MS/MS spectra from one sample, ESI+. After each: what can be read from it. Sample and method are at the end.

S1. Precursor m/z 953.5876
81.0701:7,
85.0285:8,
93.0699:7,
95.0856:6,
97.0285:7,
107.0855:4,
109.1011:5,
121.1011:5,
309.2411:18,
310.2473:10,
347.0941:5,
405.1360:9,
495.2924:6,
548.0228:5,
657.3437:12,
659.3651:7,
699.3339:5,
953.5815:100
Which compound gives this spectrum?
By mass alone: 109.1011 C8H13+, 107.0855 C8H11+, 97.0285 C5H5O2+, 95.0856 C7H11+, 93.0699 C7H9+, 85.0285 C4H5O2+, 81.0701 C6H9+. No confident formula. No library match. It comes off at 501 s.

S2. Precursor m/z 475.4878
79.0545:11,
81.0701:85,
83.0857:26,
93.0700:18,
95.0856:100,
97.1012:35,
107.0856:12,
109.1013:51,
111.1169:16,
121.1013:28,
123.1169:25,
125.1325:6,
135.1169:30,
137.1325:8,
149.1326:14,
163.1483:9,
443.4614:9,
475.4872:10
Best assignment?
Ion formula probably C33H63O+. It comes off at 517 s.
Peak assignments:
79.0545: C6H7+
81.0701: C6H9+
83.0857: C6H11+
93.0700: C7H9+
95.0856: C7H11+
97.1012: C7H13+
107.0856: C8H11+
109.1013: C8H13+
111.1169: C8H15+
125.1325: C9H17+
135.1169: C10H15+
137.1325: C10H17+
149.1326: C11H17+
163.1483: C12H19+
443.4614: C32H59+
475.4872: precursor

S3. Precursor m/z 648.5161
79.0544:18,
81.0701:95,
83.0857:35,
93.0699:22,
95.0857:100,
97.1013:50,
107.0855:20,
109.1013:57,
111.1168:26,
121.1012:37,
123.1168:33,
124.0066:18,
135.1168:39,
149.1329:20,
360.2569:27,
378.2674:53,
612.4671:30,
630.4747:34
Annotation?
By mass alone: 149.1329 C11H17+, 135.1168 C10H15+, 111.1168 C8H15+, 109.1013 C8H13+, 107.0855 C8H11+, 97.1013 C7H13+, 95.0857 C7H11+, 93.0699 C7H9+, 83.0857 C6H11+, 81.0701 C6H9+, 79.0544 C6H7+. No confident formula. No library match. It comes off at 514 s.

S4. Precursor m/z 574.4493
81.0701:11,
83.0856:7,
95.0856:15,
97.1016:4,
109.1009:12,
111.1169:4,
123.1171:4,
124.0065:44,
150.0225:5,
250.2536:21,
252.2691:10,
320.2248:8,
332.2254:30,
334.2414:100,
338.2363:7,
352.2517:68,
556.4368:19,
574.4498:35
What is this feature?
Tentatively CCCCCC=CCCCCCCCC(=O)NC(CS(=O)(=O)O)C(O)CCCCCCCCCCCCCC or a related isomer (C32H63NO5S, [M+H]+). Class: Fatty Acyls. It comes off at 508 s.
Peak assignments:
81.0701: C6H9+
83.0856: C6H11+
95.0856: C7H11+
97.1016: C7H13+
109.1009: C8H13+
124.0065: C2H6NO3S+
150.0225: C4H8NO3S+
250.2536: C17H32N+
252.2691: C17H34N+
320.2248: C16H34NO3S+
332.2254: C17H34NO3S+
334.2414: C17H36NO3S+
338.2363: C16H36NO4S+
352.2517: C17H38NO4S+
574.4498: precursor
Structure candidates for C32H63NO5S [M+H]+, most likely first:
CCCCCC=CCCCCCCCC(=O)NC(CS(=O)(=O)O)C(O)CCCCCCCCCCCCCC, p=13%
something else, p=87%

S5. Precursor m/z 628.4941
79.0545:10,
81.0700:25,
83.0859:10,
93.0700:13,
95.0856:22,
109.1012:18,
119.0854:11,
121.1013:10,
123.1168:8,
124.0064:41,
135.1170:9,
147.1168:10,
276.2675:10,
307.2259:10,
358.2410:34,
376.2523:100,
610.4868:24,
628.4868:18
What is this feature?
Tentatively CCCCCCCCCCC=CCCC=CC(O)C(CS(=O)(=O)O)NC(=O)CCCCCCCCCCCCCCCC or a related isomer (C36H69NO5S, [M+H]+). Class: Fatty Acyls. It comes off at 510 s.
Peak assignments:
79.0545: C6H7+
81.0700: C6H9+
83.0859: C6H11+
93.0700: C7H9+
95.0856: C7H11+
109.1012: C8H13+
119.0854: C9H11+
124.0064: C2H6NO3S+
135.1170: C10H15+
147.1168: C11H15+
358.2410: C19H36NO3S+
376.2523: C19H38NO4S+
610.4868: C36H68NO4S+
Structure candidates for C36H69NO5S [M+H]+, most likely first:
CCCCCCCCCCC=CCCC=CC(O)C(CS(=O)(=O)O)NC(=O)CCCCCCCCCCCCCCCC, p=53%
something else, p=47%

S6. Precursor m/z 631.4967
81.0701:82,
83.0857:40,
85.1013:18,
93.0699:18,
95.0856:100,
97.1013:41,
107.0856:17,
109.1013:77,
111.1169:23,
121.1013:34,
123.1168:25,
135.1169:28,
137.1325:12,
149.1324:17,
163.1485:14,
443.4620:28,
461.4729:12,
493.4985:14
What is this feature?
By mass alone: 163.1485 C12H19+, 149.1324 C11H17+, 137.1325 C10H17+, 135.1169 C10H15+, 111.1169 C8H15+, 109.1013 C8H13+, 107.0856 C8H11+, 97.1013 C7H13+, 95.0856 C7H11+, 93.0699 C7H9+, 85.1013 C6H13+, 83.0857 C6H11+, 81.0701 C6H9+. Formula candidates: C36H71O6S+ (score 0.17, explains 100%). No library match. It comes off at 513 s.

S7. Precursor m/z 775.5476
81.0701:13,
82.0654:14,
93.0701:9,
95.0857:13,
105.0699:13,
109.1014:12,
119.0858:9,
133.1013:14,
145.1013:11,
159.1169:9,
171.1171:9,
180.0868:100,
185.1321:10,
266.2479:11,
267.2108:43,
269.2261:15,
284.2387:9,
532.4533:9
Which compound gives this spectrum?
By mass alone: 171.1171 C13H15+, 159.1169 C12H15+, 145.1013 C11H13+, 133.1013 C10H13+, 119.0858 C9H11+, 109.1014 C8H13+, 105.0699 C8H9+, 95.0857 C7H11+, 93.0701 C7H9+, 82.0654 C5H8N+, 81.0701 C6H9+. No confident formula. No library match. It comes off at 514 s.

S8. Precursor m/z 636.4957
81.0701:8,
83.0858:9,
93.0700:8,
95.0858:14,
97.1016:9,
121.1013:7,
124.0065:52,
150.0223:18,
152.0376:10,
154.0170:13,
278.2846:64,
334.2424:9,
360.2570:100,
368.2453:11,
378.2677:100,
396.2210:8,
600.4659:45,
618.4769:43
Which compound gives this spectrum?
By mass alone: 97.1016 C7H13+, 95.0858 C7H11+, 93.0700 C7H9+, 83.0858 C6H11+, 81.0701 C6H9+. No confident formula. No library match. It comes off at 509 s.

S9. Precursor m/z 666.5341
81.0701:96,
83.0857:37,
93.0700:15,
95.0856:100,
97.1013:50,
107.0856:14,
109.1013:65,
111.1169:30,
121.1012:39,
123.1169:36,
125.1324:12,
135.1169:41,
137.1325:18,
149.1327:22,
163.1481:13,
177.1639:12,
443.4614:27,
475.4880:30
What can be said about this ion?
By mass alone: 163.1481 C12H19+, 149.1327 C11H17+, 137.1325 C10H17+, 135.1169 C10H15+, 125.1324 C9H17+, 111.1169 C8H15+, 109.1013 C8H13+, 107.0856 C8H11+, 97.1013 C7H13+, 95.0856 C7H11+, 93.0700 C7H9+, 83.0857 C6H11+, 81.0701 C6H9+. No confident formula. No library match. It comes off at 513 s.

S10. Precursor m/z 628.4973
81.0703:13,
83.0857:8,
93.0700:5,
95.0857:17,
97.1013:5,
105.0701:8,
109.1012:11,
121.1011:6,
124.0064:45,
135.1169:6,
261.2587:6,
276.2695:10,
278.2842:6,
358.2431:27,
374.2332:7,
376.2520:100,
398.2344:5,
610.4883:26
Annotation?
Tentatively CCCCCCCCCCC=CCCC=CC(O)C(CS(=O)(=O)O)NC(=O)CCCCCCCCCCCCCCCC or a related isomer (C36H69NO5S, [M+H]+). Class: Fatty Acyls. It comes off at 507 s.
Peak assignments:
81.0703: C6H9+
83.0857: C6H11+
93.0700: C7H9+
95.0857: C7H11+
97.1013: C7H13+
105.0701: C8H9+
109.1012: C8H13+
124.0064: C2H6NO3S+
135.1169: C10H15+
261.2587: C19H33+
276.2695: C19H34N+
278.2842: C19H36N+
376.2520: C19H38NO4S+
610.4883: C36H68NO4S+
Structure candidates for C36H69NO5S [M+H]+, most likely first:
CCCCCCCCCCC=CCCC=CC(O)C(CS(=O)(=O)O)NC(=O)CCCCCCCCCCCCCCCC, p=53%
something else, p=47%

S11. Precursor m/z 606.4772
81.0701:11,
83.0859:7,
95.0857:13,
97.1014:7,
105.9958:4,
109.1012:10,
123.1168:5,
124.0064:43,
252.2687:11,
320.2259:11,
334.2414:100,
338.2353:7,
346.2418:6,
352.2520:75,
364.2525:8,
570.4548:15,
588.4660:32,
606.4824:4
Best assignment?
Likely formula C33H67NO6S ([M+H]+, ion C33H68NO6S+). It comes off at 504 s.
Peak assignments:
81.0701: C6H9+
83.0859: C6H11+
95.0857: C7H11+
97.1014: C7H13+
109.1012: C8H13+
124.0064: C2H6NO3S+
252.2687: C17H34N+
320.2259: C16H34NO3S+
334.2414: C17H36NO3S+
338.2353: C16H36NO4S+
346.2418: C18H36NO3S+
352.2520: C17H38NO4S+
364.2525: C18H38NO4S+
570.4548: C33H64NO4S+
588.4660: C33H66NO5S+
606.4824: precursor
Structure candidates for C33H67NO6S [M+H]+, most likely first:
CC(C)CCCCCCCCCCCC(O)C(=O)NC(CS(=O)(=O)O)C(O)CCCCCCCCCCCC(C)C (in silico), p=7%
CCCCCCCCCCCCCCC(O)C(=O)NC(CS(=O)(=O)O)C(O)CCCCCCCCCCCCCC, p=4%
something else, p=89%

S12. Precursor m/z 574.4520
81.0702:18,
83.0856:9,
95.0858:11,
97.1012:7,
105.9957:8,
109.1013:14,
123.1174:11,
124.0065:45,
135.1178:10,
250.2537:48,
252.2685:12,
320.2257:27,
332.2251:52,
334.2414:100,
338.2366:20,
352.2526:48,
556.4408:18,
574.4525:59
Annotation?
Tentatively CCCCCC=CCCCCCCCC(=O)NC(CS(=O)(=O)O)C(O)CCCCCCCCCCCCCC or a related isomer (C32H63NO5S, [M+H]+). Class: Fatty Acyls. It comes off at 511 s.
Peak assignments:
81.0702: C6H9+
83.0856: C6H11+
95.0858: C7H11+
97.1012: C7H13+
105.9957: C2H4NO2S+
109.1013: C8H13+
124.0065: C2H6NO3S+
135.1178: C10H15+
250.2537: C17H32N+
252.2685: C17H34N+
320.2257: C16H34NO3S+
332.2251: C17H34NO3S+
334.2414: C17H36NO3S+
338.2366: C16H36NO4S+
352.2526: C17H38NO4S+
556.4408: C32H62NO4S+
574.4525: precursor
Structure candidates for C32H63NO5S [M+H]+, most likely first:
CCCCCC=CCCCCCCCC(=O)NC(CS(=O)(=O)O)C(O)CCCCCCCCCCCCCC, p=13%
something else, p=87%

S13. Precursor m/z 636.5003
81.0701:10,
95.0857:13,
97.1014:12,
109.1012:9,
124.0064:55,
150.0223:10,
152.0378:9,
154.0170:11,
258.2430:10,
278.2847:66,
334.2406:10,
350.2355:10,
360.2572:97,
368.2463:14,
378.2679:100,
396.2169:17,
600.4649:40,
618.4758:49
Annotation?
By mass alone: 109.1012 C8H13+, 97.1014 C7H13+, 95.0857 C7H11+, 81.0701 C6H9+. No confident formula. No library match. It comes off at 510 s.

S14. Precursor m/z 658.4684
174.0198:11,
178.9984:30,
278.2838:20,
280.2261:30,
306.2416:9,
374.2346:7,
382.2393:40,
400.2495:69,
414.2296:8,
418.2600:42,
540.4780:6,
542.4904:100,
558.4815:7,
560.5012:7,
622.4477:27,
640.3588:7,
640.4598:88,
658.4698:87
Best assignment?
Likely formula C34H69NO7S ([M+Na]+, ion C34H69NNaO7S+). This ion alone may not settle the call. It comes off at 506 s.
Peak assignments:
174.0198: C4H9NNaO3S+
278.2838: C19H36N+
280.2261: C15H31NNaO2+
306.2416: C17H33NNaO2+
374.2346: C17H37NNaO4S+
382.2393: C19H37NNaO3S+
400.2495: C19H39NNaO4S+
414.2296: C19H37NNaO5S+
418.2600: C19H41NNaO5S+
560.5012: C34H67NNaO3+
640.4598: C34H67NNaO6S+
658.4698: precursor

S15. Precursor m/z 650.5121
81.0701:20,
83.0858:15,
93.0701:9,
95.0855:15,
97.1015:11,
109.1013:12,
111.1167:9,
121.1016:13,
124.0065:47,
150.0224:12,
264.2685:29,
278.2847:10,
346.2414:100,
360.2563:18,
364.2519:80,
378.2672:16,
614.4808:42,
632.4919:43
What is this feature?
By mass alone: 111.1167 C8H15+, 109.1013 C8H13+, 97.1015 C7H13+, 95.0855 C7H11+, 93.0701 C7H9+, 83.0858 C6H11+, 81.0701 C6H9+. No confident formula. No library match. It comes off at 501 s.

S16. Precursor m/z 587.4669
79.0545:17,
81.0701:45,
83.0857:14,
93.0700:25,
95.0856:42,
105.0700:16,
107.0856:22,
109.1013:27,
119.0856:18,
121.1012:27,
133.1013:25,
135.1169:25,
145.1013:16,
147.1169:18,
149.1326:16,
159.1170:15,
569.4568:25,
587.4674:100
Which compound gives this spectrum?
Ion formula probably C37H63O5+. Class: Glycerolipids. It comes off at 508 s.
Peak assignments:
79.0545: C6H7+
81.0701: C6H9+
83.0857: C6H11+
93.0700: C7H9+
95.0856: C7H11+
105.0700: C8H9+
107.0856: C8H11+
109.1013: C8H13+
119.0856: C9H11+
133.1013: C10H13+
135.1169: C10H15+
145.1013: C11H13+
147.1169: C11H15+
149.1326: C11H17+
159.1170: C12H15+
569.4568: C37H61O4+
587.4674: precursor

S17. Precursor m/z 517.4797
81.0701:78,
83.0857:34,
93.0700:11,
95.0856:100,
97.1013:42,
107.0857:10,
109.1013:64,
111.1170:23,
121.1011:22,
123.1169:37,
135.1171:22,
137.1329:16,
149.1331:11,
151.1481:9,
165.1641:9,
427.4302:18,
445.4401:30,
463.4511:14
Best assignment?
By mass alone: 165.1641 C12H21+, 151.1481 C11H19+, 149.1331 C11H17+, 137.1329 C10H17+, 135.1171 C10H15+, 111.1170 C8H15+, 109.1013 C8H13+, 107.0857 C8H11+, 97.1013 C7H13+, 95.0856 C7H11+, 93.0700 C7H9+, 83.0857 C6H11+, 81.0701 C6H9+. No confident formula. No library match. It comes off at 511 s.

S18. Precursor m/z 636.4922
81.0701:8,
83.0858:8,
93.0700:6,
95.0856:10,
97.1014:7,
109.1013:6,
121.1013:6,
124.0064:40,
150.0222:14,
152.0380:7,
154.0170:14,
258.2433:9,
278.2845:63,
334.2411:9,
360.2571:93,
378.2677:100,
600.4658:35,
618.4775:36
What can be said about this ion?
By mass alone: 109.1013 C8H13+, 97.1014 C7H13+, 95.0856 C7H11+, 93.0700 C7H9+, 83.0858 C6H11+, 81.0701 C6H9+. No confident formula. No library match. It comes off at 508 s.

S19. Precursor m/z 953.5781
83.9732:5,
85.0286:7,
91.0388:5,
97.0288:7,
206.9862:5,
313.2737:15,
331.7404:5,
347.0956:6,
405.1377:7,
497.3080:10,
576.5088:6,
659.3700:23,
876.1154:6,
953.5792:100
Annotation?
By mass alone: 97.0288 C5H5O2+, 91.0388 C3H7O3+, 85.0286 C4H5O2+. No confident formula. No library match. It comes off at 517 s.

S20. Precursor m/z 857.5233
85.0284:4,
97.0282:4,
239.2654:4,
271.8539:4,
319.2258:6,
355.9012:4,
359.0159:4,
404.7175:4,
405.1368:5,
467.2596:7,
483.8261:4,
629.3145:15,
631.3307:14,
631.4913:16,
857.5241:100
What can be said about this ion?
By mass alone: 97.0282 C5H5O2+, 85.0284 C4H5O2+. No confident formula. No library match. It comes off at 502 s.

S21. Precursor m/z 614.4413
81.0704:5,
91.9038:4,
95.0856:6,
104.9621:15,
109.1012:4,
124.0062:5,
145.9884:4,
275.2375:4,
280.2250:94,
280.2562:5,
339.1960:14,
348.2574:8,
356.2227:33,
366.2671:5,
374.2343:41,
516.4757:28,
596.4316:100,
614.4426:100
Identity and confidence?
Ion formula probably C32H65NNaO6S+. It comes off at 508 s.
Peak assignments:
81.0704: C6H9+
95.0856: C7H11+
104.9621: H2NaO3S+
124.0062: C2H6NO3S+
145.9884: C2H5NNaO3S+
280.2250: C15H31NNaO2+
339.1960: C17H32NaO3S+
348.2574: C18H38NO3S+
356.2227: C17H35NNaO3S+
366.2671: C18H40NO4S+
374.2343: C17H37NNaO4S+
516.4757: C32H63NNaO2+
596.4316: C32H63NNaO5S+
614.4426: precursor
Structure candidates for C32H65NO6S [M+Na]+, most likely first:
CC(C)CCCCCCCCCCCC(O)C(CS(=O)(=O)O)NC(=O)C(O)CCCCCCCCCCC(C)C, p=19%
something else, p=81%

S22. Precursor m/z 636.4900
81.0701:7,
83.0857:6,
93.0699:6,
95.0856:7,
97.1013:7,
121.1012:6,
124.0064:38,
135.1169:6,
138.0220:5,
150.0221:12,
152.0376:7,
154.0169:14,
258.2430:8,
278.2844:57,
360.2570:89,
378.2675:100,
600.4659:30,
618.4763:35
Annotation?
Likely formula C34H69NO7S ([M+H]+, ion C34H70NO7S+). It comes off at 505 s.
Peak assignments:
81.0701: C6H9+
83.0857: C6H11+
93.0699: C7H9+
95.0856: C7H11+
97.1013: C7H13+
124.0064: C2H6NO3S+
135.1169: C10H15+
138.0220: C3H8NO3S+
150.0221: C4H8NO3S+
152.0376: C4H10NO3S+
154.0169: C3H8NO4S+
258.2430: C15H32NO2+
278.2844: C19H36N+
360.2570: C19H38NO3S+
378.2675: C19H40NO4S+
600.4659: C34H66NO5S+
618.4763: C34H68NO6S+

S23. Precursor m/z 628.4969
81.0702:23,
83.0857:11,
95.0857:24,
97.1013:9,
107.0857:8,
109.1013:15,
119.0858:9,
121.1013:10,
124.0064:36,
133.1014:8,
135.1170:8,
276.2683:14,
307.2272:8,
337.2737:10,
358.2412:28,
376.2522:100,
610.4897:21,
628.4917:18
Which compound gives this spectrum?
Tentatively CCCCCCCCCCC=CCCC=CC(O)C(CS(=O)(=O)O)NC(=O)CCCCCCCCCCCCCCCC or a related isomer (C36H69NO5S, [M+H]+). Class: Fatty Acyls. It comes off at 509 s.
Peak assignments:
81.0702: C6H9+
83.0857: C6H11+
95.0857: C7H11+
97.1013: C7H13+
107.0857: C8H11+
109.1013: C8H13+
119.0858: C9H11+
124.0064: C2H6NO3S+
133.1014: C10H13+
135.1170: C10H15+
276.2683: C19H34N+
307.2272: C19H31O3+
337.2737: C21H37O3+
358.2412: C19H36NO3S+
376.2522: C19H38NO4S+
628.4917: precursor
Structure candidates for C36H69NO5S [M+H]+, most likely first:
CCCCCCCCCCC=CCCC=CC(O)C(CS(=O)(=O)O)NC(=O)CCCCCCCCCCCCCCCC, p=53%
something else, p=47%

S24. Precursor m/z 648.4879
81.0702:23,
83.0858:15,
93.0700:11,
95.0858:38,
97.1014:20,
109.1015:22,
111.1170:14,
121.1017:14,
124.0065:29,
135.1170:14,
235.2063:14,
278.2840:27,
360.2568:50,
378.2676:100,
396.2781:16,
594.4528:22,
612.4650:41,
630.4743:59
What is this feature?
Ion formula probably C35H70NO7S+. It comes off at 507 s.
Peak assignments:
81.0702: C6H9+
83.0858: C6H11+
93.0700: C7H9+
95.0858: C7H11+
97.1014: C7H13+
109.1015: C8H13+
111.1170: C8H15+
124.0065: C2H6NO3S+
135.1170: C10H15+
235.2063: C16H27O+
278.2840: C19H36N+
360.2568: C19H38NO3S+
378.2676: C19H40NO4S+
396.2781: C19H42NO5S+
612.4650: C35H66NO5S+

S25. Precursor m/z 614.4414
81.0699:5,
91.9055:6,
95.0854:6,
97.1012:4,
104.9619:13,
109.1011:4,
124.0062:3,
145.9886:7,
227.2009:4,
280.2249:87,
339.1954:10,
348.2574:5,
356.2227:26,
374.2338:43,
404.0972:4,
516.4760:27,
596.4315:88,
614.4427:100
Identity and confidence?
Ion formula probably C32H65NNaO6S+. It comes off at 502 s.
Peak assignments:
81.0699: C6H9+
95.0854: C7H11+
97.1012: C7H13+
104.9619: H2NaO3S+
109.1011: C8H13+
145.9886: C2H5NNaO3S+
280.2249: C15H31NNaO2+
348.2574: C18H38NO3S+
356.2227: C17H35NNaO3S+
374.2338: C17H37NNaO4S+
516.4760: C32H63NNaO2+
596.4315: C32H63NNaO5S+
614.4427: precursor
Structure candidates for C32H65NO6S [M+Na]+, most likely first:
CC(C)CCCCCCCCCCCC(O)C(CS(=O)(=O)O)NC(=O)C(O)CCCCCCCCCCC(C)C, p=19%
something else, p=81%

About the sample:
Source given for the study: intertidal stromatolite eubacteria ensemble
Acquired on: Q Exactive
Preparation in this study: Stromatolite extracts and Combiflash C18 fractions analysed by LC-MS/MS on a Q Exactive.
Setting: intertidal pool
Data set: South African Stromatolites 03/18 Scoenmakerskop
Accession: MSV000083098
